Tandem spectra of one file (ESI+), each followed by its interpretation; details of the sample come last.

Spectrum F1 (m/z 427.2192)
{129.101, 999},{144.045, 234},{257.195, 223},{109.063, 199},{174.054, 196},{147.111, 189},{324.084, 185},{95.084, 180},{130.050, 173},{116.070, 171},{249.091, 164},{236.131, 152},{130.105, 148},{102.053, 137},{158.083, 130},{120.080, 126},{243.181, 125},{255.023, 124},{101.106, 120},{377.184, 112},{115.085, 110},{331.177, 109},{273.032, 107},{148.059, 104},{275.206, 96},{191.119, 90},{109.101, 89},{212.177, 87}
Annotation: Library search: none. Formula candidates: C24H31N2O5+ (score 0.17, explains 86%). By mass alone: 116.070 C5H10NO2+, 115.085 C5H11N2O+, 109.101 C8H13+, 102.053 C4H8NO2+, 101.106 C5H13N2+. Retention time: 6.5 min.

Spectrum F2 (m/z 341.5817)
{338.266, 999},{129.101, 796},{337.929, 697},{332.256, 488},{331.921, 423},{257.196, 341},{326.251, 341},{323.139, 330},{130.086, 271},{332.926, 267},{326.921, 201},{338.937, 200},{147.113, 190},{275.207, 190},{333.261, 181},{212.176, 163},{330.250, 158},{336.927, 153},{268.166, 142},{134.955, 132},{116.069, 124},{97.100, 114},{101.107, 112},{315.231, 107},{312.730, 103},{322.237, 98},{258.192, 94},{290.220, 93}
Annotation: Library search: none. No confident formula. By mass alone: 116.069 C5H10NO2+, 101.107 C5H13N2+, 97.100 C7H13+. Retention time: 6.4 min.

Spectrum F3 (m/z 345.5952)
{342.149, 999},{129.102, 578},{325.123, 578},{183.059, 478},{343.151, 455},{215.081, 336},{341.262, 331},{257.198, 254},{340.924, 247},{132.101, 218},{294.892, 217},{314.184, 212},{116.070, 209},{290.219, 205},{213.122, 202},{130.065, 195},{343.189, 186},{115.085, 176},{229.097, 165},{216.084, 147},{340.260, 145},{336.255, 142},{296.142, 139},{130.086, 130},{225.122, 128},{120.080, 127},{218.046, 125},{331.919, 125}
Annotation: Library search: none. No confident formula. By mass alone: 116.070 C5H10NO2+, 115.085 C5H11N2O+. Retention time: 6.0 min.

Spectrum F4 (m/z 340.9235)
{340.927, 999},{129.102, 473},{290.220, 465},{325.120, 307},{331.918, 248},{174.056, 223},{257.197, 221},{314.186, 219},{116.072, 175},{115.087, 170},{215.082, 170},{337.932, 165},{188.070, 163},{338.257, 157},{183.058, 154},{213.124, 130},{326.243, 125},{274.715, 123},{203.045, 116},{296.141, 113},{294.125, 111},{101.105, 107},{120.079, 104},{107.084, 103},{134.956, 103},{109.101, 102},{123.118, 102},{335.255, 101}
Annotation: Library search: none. No confident formula. By mass alone: 123.118 C9H15+, 116.072 C5H10NO2+, 115.087 C5H11N2O+, 109.101 C8H13+, 101.105 C5H13N2+. Retention time: 6.1 min.

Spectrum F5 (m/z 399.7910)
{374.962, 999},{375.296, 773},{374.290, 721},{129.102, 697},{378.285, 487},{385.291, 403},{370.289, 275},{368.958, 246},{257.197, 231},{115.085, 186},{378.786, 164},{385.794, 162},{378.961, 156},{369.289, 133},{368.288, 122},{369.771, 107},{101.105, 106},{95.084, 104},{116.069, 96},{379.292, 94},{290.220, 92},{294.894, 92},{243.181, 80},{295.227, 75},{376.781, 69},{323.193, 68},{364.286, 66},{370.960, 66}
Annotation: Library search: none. No confident formula. By mass alone: 116.069 C5H10NO2+, 115.085 C5H11N2O+, 101.105 C5H13N2+. Retention time: 6.3 min.

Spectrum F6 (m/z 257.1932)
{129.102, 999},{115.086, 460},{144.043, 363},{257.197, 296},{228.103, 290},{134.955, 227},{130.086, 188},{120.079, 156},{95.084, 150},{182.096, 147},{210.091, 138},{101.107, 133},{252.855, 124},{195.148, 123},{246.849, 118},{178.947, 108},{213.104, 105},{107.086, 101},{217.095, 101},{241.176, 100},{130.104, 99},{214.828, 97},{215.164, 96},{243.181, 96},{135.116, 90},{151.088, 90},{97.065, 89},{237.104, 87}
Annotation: The ion at 129.102 would be the monomer if this is a proton-bound dimer. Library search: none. No confident formula. By mass alone: 101.107 C5H13N2+. Retention time: 6.1 min.

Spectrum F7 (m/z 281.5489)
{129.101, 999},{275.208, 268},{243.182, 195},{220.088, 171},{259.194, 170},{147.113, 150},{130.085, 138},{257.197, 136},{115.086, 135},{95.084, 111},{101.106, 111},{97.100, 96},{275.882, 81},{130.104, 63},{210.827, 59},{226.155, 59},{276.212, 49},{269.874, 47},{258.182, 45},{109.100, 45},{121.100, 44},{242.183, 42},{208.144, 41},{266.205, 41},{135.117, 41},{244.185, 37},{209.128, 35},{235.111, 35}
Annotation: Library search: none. No confident formula. Retention time: 6.2 min.

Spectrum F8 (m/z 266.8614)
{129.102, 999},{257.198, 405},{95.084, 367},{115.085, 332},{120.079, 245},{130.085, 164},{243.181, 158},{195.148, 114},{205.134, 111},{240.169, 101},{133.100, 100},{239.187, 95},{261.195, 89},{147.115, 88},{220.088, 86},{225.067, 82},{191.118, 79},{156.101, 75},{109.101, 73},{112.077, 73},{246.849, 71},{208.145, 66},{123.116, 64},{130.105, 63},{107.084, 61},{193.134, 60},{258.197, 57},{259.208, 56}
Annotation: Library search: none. No confident formula. Retention time: 6.3 min.

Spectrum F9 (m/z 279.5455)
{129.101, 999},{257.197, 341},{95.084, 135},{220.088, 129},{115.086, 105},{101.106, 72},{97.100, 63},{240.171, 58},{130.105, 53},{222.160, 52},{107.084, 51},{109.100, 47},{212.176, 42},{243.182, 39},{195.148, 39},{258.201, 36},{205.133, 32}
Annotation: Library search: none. No confident formula. Retention time: 6.3 min.

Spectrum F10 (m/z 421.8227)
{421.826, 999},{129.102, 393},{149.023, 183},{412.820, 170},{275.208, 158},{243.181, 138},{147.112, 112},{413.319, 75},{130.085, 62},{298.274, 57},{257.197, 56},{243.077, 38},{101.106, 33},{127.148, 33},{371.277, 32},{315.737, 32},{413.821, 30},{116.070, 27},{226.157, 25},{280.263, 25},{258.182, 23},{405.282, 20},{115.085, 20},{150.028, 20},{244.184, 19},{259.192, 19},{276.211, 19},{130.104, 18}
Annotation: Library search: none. No confident formula. By mass alone: 127.148 C9H19+, 116.070 C5H10NO2+, 115.085 C5H11N2O+, 101.106 C5H13N2+. Retention time: 6.2 min.

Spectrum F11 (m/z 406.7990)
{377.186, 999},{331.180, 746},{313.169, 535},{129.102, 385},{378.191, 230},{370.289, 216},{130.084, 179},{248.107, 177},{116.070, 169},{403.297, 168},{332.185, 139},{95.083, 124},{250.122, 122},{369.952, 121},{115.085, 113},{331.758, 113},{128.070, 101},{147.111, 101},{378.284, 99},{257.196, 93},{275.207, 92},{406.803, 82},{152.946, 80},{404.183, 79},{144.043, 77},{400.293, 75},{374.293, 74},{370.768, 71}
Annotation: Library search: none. No confident formula. By mass alone: 116.070 C5H10NO2+, 115.085 C5H11N2O+. Retention time: 6.6 min.

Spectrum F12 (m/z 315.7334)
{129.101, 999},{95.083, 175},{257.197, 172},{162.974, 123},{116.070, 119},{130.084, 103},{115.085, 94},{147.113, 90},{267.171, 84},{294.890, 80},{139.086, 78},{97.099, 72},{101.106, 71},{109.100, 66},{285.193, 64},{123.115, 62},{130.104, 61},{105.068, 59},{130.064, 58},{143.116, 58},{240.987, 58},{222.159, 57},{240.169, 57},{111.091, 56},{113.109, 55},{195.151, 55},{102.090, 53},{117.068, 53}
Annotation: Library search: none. No confident formula. By mass alone: 115.085 C5H11N2O+, 101.106 C5H13N2+, 97.099 C7H13+. Retention time: 6.3 min.

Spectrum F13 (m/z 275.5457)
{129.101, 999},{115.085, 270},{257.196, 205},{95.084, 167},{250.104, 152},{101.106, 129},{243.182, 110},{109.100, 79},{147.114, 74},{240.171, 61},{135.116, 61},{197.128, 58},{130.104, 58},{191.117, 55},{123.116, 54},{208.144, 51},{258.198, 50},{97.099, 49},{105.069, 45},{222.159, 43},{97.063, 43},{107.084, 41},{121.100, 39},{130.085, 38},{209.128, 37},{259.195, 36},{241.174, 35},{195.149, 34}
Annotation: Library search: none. No confident formula. Retention time: 6.3 min.

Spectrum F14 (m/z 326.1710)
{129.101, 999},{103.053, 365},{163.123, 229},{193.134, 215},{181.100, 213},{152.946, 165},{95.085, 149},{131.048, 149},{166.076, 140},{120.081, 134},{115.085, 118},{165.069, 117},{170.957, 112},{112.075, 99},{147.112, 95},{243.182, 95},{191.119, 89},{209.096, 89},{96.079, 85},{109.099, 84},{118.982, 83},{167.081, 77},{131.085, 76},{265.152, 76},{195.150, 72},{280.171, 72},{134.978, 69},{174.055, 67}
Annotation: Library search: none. Formula candidates: C16H20N7O+ (score 0.12, explains 87%). By mass alone: 115.085 C5H11N2O+. Retention time: 6.4 min.

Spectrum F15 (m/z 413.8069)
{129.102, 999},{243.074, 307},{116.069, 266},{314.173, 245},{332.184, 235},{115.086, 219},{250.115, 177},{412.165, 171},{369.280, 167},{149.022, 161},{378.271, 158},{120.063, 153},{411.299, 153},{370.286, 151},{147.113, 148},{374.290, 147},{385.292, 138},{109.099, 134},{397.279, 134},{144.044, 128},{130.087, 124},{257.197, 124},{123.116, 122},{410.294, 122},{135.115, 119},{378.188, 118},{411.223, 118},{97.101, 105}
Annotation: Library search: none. No confident formula. By mass alone: 120.063 C4H10NO3+, 116.069 C5H10NO2+, 115.086 C5H11N2O+, 97.101 C7H13+. Retention time: 6.6 min.

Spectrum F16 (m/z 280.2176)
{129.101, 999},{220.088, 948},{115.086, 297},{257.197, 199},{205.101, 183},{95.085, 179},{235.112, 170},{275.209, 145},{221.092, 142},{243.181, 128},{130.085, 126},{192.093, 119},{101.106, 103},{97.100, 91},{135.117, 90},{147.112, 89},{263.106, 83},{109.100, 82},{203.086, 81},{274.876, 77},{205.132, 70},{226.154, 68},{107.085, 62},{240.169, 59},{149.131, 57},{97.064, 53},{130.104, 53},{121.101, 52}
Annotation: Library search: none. No confident formula. By mass alone: 101.106 C5H13N2+. Retention time: 6.6 min.

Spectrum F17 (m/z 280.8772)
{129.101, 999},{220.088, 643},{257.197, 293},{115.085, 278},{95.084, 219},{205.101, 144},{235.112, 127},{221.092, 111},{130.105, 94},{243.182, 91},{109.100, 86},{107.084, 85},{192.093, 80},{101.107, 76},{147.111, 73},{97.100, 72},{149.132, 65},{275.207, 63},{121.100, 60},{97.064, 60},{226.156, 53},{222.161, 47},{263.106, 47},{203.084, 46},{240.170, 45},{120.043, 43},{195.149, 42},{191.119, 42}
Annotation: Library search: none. No confident formula. Retention time: 6.6 min.

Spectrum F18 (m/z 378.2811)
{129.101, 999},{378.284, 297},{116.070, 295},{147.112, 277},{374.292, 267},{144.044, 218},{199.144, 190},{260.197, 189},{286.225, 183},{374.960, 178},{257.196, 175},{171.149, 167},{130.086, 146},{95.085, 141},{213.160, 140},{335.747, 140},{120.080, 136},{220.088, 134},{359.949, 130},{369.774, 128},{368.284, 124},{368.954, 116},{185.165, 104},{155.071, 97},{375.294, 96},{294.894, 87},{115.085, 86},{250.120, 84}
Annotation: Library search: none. No confident formula. By mass alone: 116.070 C5H10NO2+, 115.085 C5H11N2O+. Retention time: 6.1 min.

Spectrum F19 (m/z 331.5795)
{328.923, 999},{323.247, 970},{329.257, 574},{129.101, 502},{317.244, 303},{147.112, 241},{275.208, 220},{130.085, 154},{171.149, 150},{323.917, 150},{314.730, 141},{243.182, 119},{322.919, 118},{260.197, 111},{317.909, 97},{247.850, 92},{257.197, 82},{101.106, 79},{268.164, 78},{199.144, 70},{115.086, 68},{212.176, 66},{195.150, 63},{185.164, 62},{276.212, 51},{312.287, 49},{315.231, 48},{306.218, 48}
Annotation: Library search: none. No confident formula. By mass alone: 115.086 C5H11N2O+, 101.106 C5H13N2+. Retention time: 6.2 min.

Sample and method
Sample origin: Photorhabdus or Xenorhabdus
MS platform: impact
Preparation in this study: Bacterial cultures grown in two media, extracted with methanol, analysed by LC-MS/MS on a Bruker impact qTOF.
Extract: methanol
Material: bacterial culture extract
Method: Bruker impact qTOF LC-MS/MS
Title: PhotoXeno Thai screen
Accession: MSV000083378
